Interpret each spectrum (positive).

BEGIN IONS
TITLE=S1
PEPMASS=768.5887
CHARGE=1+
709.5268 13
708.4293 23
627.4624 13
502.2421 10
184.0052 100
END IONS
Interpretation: Best ion formula, uncertain: C44H83NO7P+. Much of the strong signal is not assigned to this ion. RT 20.1 min.

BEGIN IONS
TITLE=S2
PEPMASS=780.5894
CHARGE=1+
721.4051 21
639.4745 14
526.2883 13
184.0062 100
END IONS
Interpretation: Tentatively the lipid PE 40:3 (C45H84NO8P, [M+H-H2O]+). This scan alone may not settle the call. RT 20.2 min.
Fragment ions: 639.4745 C37H68O6P+

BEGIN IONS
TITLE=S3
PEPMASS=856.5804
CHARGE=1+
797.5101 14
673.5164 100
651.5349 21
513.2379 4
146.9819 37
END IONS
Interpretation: Tentatively the lipid PC 40:6 (C48H84NO8P, [M+Na]+). RT 20.2 min.
Fragment ions: 797.5101 C45H75NaO8P+ loss of C3H9N; 513.2379 C27H39NaO6P+; 146.9819 C2H5NaO4P+

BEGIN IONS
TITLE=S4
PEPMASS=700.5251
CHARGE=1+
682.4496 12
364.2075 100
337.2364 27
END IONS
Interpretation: Best ion formula, uncertain: C39H75NO7P+. RT 20.4 min.

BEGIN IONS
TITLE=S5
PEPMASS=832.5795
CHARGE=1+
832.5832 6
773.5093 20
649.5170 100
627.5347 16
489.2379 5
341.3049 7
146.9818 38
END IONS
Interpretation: Tentatively the lipid PC 38:4 (C46H84NO8P, [M+Na]+). RT 20.6 min.
Fragment ions: 832.5832 precursor; 773.5093 C43H75NaO8P+ loss of C3H9N; 489.2379 C25H39NaO6P+; 341.3049 C21H41O3+; 146.9818 C2H5NaO4P+

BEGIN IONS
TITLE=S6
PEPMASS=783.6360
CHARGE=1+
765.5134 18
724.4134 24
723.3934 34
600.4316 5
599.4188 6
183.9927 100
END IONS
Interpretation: Probably SM 40:3;O2, C45H87N2O6P, as [M+H]+. This scan alone may not settle the call. RT 20.7 min.
Fragment ions: 599.4188 C32H60N2O6P+; 183.9927 C7H5O4P+•

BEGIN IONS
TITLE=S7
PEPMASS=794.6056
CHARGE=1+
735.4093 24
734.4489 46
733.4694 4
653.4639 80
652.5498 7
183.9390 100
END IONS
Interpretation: Best ion formula, uncertain: C46H85NO7P+. This scan alone may not settle the call. Much of the strong signal is not assigned to this ion. RT 20.7 min.

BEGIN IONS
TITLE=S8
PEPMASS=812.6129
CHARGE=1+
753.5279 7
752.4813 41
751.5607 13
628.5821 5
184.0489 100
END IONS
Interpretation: Best ion formula, uncertain: C44H88NNaO8P+. RT 20.9 min.
Fragment ions: 751.5607 C42H81NaO7P+ loss of C2H7NO

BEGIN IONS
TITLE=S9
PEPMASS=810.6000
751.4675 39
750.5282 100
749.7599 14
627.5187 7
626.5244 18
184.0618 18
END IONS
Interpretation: Best ion formula, uncertain: C46H85NO8P+. Much of the strong signal is not assigned to this ion. RT 21.0 min.

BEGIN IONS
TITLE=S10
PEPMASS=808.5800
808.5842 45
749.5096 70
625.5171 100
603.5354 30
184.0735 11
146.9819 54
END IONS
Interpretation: Best ion formula, uncertain: C44H84NNaO8P+. Likely class: Glycerophospholipids. RT 21.1 min.
Fragment ions: 808.5842 precursor; 749.5096 C41H75NaO8P+ loss of C3H9N; 603.5354 C39H71O4+; 146.9819 C2H5NaO4P+

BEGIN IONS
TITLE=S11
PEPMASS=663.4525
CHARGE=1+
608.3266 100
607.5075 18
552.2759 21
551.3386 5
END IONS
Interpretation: The ion is C42H64O4P+. This scan alone may not settle the call. Much of the strong signal is not assigned to this ion. RT 21.2 min.

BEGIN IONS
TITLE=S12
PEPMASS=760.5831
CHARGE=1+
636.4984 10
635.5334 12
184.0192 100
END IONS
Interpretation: Best ion formula, uncertain: C42H83NO8P+. This scan alone may not settle the call. Much of the strong signal is not assigned to this ion. RT 21.2 min.

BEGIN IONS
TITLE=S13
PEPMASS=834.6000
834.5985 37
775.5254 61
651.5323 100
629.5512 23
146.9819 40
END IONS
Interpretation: Best ion formula, uncertain: C46H86NNaO8P+. Likely class: Glycerophospholipids. RT 21.3 min.
Fragment ions: 834.5985 precursor; 775.5254 C43H77NaO8P+ loss of C3H9N; 629.5512 C41H73O4+; 146.9819 C2H5NaO4P+

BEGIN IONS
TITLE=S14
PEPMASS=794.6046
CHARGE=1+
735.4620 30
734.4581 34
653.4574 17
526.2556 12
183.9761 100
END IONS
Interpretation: Tentatively the lipid PC 38:3 (C46H86NO8P, [M+H-H2O]+). This scan alone may not settle the call. RT 21.5 min.

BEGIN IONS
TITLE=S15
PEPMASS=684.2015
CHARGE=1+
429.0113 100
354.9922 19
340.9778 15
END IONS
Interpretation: Reads as siloxane background ion. This scan alone may not settle the call. RT 21.6 min.

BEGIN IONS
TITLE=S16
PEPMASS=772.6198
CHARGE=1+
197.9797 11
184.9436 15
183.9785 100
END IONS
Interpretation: Tentatively the lipid PC 36:0 (C44H88NO8P, [M+H-H2O]+). RT 21.6 min.
Fragment ions: 197.9797 C3H5NO7P+

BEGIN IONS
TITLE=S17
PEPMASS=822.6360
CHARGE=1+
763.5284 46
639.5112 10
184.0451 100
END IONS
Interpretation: Best ion formula, uncertain: C48H89NO7P+. This scan alone may not settle the call. RT 21.7 min.

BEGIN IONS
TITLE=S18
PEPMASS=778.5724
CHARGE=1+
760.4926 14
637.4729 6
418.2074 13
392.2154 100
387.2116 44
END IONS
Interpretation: Best ion formula, uncertain: C45H81NO7P+. RT 21.9 min.

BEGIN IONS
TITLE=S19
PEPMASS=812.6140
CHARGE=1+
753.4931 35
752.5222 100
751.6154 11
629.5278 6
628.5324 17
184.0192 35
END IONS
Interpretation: Best ion formula, uncertain: C46H87NO8P+. This scan alone may not settle the call. Much of the strong signal is not assigned to this ion. RT 21.9 min.

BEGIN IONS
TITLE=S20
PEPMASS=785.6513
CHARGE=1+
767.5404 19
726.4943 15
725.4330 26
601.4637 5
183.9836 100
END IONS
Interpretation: Best ion formula, uncertain: C45H90N2O6P+. This scan alone may not settle the call. Much of the strong signal is not assigned to this ion. RT 22.0 min.

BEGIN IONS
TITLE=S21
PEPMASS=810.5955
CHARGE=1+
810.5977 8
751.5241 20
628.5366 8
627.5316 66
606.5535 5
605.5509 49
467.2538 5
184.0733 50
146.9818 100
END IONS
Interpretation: Best ion formula, uncertain: C44H86NNaO8P+. This scan alone may not settle the call. RT 22.0 min.
Fragment ions: 810.5977 precursor; 751.5241 C41H77NaO8P+ loss of C3H9N; 605.5509 C39H73O4+; 467.2538 C23H41NaO6P+; 146.9818 C2H5NaO4P+

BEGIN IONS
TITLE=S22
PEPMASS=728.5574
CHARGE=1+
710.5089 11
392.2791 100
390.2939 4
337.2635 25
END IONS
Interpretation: The ion is C41H79NO7P+. Likely class: Glycerophospholipids. This scan alone may not settle the call. RT 22.0 min.
Fragment ions: 392.2791 C23H38NO4+

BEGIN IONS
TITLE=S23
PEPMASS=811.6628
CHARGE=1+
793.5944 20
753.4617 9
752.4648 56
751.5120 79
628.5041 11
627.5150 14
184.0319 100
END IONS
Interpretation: Best ion formula, uncertain: C47H92N2O6P+. This scan alone may not settle the call. Much of the strong signal is not assigned to this ion. RT 22.1 min.

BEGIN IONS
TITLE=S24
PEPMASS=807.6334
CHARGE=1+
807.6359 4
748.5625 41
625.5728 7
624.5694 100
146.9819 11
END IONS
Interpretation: Tentatively the lipid SM 40:2;O2 (C45H89N2O6P, [M+Na]+). RT 22.2 min.
Fragment ions: 807.6359 precursor; 748.5625 C42H80NNaO6P+ loss of C3H9N; 146.9819 C2H5NaO4P+

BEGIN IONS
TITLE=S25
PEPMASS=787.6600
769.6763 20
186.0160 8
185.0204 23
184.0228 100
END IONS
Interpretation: Best ion formula, uncertain: C45H90N2O6P+. The selected precursor is its M+2 isotope peak. RT 22.3 min.

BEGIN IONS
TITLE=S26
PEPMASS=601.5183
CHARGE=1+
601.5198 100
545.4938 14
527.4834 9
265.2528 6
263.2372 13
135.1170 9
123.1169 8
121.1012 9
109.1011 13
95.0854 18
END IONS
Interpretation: Best ion formula, uncertain: C39H69O4+. RT 22.4 min.
Fragment ions: 601.5198 precursor; 545.4938 C36H65O3+ loss of C3H4O; 527.4834 C36H63O2+ loss of C3H6O2; 265.2528 C18H33O+; 263.2372 C18H31O+; 135.1170 C10H15+; 123.1169 C9H15+; 121.1012 C9H13+; 109.1011 C8H13+; 95.0854 C7H11+

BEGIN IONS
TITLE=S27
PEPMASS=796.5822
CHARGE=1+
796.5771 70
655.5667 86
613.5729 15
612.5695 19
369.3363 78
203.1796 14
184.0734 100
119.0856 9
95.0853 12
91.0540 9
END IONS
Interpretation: Precursor loses C2H8NO4P to 655.5667. Small ions: 119.0856 C9H11+, 95.0853 C7H11+, 91.0540 C7H7+. RT 22.4 min.

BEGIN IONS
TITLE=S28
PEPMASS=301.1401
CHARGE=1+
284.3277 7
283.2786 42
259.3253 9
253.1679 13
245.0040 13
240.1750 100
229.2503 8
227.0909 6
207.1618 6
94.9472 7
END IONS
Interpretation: Best ion formula, uncertain: C16H22NaO4+. This scan alone may not settle the call. RT 22.5 min.

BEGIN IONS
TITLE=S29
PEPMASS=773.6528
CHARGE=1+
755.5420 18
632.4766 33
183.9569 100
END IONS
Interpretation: The ion is C44H90N2O6P+. This scan alone may not settle the call. RT 22.5 min.

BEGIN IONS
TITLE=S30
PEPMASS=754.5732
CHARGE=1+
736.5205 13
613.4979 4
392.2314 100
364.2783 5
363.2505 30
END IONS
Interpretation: The ion is C43H81NO7P+. Likely class: Glycerophospholipids. This scan alone may not settle the call. RT 22.5 min.
Fragment ions: 613.4979 C36H70O5P+

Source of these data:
Source: Homo sapiens
Acquired on: LTQ Velos ETD
Method: LC-MS/MS lipidomics, positive mode
Clinical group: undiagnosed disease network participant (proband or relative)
Material: blood plasma
Study: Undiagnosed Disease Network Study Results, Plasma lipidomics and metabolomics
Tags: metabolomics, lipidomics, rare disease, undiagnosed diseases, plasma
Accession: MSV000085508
